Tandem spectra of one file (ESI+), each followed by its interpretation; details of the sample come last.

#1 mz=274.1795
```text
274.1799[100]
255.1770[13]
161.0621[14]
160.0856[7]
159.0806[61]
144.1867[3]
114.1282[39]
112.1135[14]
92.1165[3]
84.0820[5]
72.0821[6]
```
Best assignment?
Ranked ion formulas (unconfirmed): C17H24NO2+ 0.74. If right, neutral C17H23NO2, [M+H]+. If C17H24NO2+: fragment formulas: 159.0806 C11H11O+, 114.1282 C7H16N+, 112.1135 C7H14N+, 84.0820 C5H10N+, 72.0821 C4H10N+. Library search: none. RT = 151 s

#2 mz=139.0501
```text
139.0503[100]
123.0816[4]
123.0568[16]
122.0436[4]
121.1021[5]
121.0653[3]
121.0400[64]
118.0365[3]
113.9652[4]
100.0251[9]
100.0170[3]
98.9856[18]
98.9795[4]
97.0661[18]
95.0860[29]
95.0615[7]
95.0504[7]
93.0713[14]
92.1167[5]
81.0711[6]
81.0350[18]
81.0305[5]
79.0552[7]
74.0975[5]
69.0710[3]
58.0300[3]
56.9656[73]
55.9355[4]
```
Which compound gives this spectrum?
Precursor loses H2O to 121.0400, CO2 to 95.0615. By mass alone: 95.0615 C5H7N2+, 81.0350 C5H5O+. No formula scored well. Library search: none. RT = 49 s

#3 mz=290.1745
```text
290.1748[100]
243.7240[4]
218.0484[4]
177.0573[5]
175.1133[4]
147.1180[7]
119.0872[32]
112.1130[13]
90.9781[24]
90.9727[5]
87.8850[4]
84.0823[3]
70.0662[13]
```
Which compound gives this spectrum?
By mass alone: 147.1180 C11H15+, 112.1130 C7H14N+, 84.0823 C5H10N+, 70.0662 C4H8N+. No formula scored well. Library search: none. RT = 176 s

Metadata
Study organism: Law enforcement seizures, Powder
Material: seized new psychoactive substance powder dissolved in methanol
Extract: methanol
Data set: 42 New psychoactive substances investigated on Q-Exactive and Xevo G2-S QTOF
